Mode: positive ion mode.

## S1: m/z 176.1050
68.0503 : 114 "C4H6N+"
69.0455 : 59
81.0460 : 30
82.0532 : 766
83.0570 : 41
83.0618 : 116
93.0453 : 179
94.0531 : 171
95.0609 : 662
96.0456 : 20
96.0570 : 35
96.0692 : 63
107.0621 : 38
108.0686 : 365
110.0720 : 26
111.0567 : 35
120.0559 : 236
122.0725 : 18
134.0714 : 277
135.0581 : 18
135.0683 : 97
135.0807 : 313 "C9H11O+ (H4NNa lost)"
136.0631 : 142
137.0822 : 611
148.0891 : 36
149.0970 : 39
161.0822 : 999
176.1058 : 992 "precursor"
ID: Ion formula probably C9H15NNaO+. This ion alone may not settle the call. (p = 0.69). tR 0.2 min.

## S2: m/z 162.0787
52.0193 : 37
54.0347 : 174 "C3H4N+"
66.0351 : 46 "C4H4N+ (C3H4N4 lost)"
67.0299 : 111 "C3H3N2+ (C4H5N3 lost)"
68.0503 : 382 "C4H6N+ (C3H2N4 lost)"
69.0454 : 98 "C3H5N2+ (C4H3N3 lost)"
79.0298 : 292 "C4H3N2+ (C3H5N3 lost)"
79.0429 : 40
80.0506 : 20
81.0461 : 101 "C4H5N2+ (C3H3N3 lost)"
92.0502 : 84
93.0453 : 668 "C5H5N2+ (C2H3N3 lost)"
94.0415 : 50 "C4H4N3+ (C3H4N2 lost)"
94.0488 : 20
94.0540 : 58
95.0609 : 189 "C5H7N2+ (C2HN3 lost)"
96.0449 : 233
105.0461 : 43 "C6H5N2+ (CH3N3 lost)"
107.0617 : 40 "C6H7N2+ (CHN3 lost)"
108.0572 : 79 "C5H6N3+ (C2H2N2 lost)"
111.0569 : 86
119.0607 : 202
120.0559 : 999 "C6H6N3+ (CH2N2 lost)"
121.0644 : 279
122.0730 : 51 "C6H8N3+ (CN2 lost)"
134.0714 : 219
136.0517 : 24
144.0574 : 41
ID: Ion formula probably C7H8N5+. This spectrum alone may not be enough to confirm it. (p = 0.54). tR 0.2 min.

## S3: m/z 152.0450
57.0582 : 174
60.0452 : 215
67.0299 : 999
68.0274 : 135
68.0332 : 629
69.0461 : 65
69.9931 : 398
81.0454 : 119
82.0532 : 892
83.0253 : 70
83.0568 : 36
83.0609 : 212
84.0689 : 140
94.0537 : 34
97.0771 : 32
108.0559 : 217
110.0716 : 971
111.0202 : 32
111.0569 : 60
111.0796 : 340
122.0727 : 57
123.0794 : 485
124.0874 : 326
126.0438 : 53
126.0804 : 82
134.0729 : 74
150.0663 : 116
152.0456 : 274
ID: Precursor loses CO2 to 108.0559. Low-mass fragments fit 83.0609 C4H7N2+, 83.0253 C3H3N2O+, 81.0454 C4H5N2+, 69.0461 C3H5N2+, 67.0299 C3H3N2+, 60.0452 C2H6NO+. tR 0.2 min.

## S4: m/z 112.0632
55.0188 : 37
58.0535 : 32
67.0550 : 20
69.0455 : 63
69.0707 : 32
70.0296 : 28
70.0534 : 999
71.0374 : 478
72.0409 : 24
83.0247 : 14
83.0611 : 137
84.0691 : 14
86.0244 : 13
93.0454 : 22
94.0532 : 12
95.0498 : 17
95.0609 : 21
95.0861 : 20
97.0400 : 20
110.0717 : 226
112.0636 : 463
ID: Precursor loses C2H2O to 70.0534. Low-mass fragments fit 83.0611 C4H7N2+, 69.0455 C3H5N2+. tR 0.4 min.

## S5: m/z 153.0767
56.0508 : 39
57.0582 : 197
60.0453 : 193 "C2H6NO+ (C4H3N3 lost)"
67.0301 : 48 "C3H3N2+ (C3H6N2O lost)"
69.0459 : 32
69.9931 : 423
71.0616 : 39
81.0462 : 28
81.0712 : 31
82.0532 : 999
83.0250 : 52 "C3H3N2O+ (C3H6N2 lost)"
83.0568 : 38
83.0617 : 220 "C4H7N2+ (C2H2N2O lost)"
84.0697 : 130
94.0537 : 36
95.0618 : 32
97.0774 : 28
109.1020 : 42
110.0717 : 883 "C5H8N3+ (HNCO lost)"
111.0566 : 33
111.0800 : 392
112.0886 : 75
122.0726 : 43
123.0793 : 440
124.0876 : 310
126.0806 : 93
127.0513 : 35
134.0727 : 38
ID: Ion formula probably C6H9N4O+. This ion alone may not settle the call. (p = 0.86). tR 0.4 min.

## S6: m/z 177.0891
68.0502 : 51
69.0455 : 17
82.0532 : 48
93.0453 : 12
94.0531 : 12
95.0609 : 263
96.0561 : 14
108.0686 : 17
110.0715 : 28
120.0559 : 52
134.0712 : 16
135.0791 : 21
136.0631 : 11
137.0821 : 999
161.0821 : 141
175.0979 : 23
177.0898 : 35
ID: Low-mass fragments fit 68.0502 C4H6N+. tR 0.4 min.

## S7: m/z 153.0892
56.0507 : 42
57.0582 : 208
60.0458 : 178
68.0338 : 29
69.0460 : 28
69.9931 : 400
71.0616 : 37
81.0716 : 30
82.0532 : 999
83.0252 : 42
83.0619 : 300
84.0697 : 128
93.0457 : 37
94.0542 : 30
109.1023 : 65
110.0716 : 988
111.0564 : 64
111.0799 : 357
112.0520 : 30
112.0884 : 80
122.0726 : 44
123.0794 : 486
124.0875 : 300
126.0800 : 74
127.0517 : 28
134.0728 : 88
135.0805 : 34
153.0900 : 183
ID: Precursor loses CH2O to 123.0794, C2H2O to 111.0799. Low-mass fragments fit 111.0564 C5H7N2O+, 83.0619 C4H7N2+, 60.0458 C2H6NO+. tR 0.4 min.

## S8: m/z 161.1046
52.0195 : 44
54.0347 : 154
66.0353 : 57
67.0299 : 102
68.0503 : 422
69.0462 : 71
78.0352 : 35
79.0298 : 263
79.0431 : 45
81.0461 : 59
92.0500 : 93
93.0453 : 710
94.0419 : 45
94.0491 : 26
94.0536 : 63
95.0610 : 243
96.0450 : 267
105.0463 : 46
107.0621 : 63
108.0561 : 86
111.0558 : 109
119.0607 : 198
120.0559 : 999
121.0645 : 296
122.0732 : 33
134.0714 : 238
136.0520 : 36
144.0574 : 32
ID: Ion formula probably C8H14N2Na+. This ion alone may not settle the call. tR 0.4 min.

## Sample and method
Organism listed for the study: Law enforcement seizures, Powder
Preparation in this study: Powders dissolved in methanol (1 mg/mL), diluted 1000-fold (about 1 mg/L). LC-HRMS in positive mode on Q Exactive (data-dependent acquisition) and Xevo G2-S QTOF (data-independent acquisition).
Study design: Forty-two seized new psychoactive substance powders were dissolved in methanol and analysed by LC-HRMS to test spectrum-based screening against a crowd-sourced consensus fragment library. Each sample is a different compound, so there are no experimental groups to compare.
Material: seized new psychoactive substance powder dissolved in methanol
Extract: methanol
Dataset: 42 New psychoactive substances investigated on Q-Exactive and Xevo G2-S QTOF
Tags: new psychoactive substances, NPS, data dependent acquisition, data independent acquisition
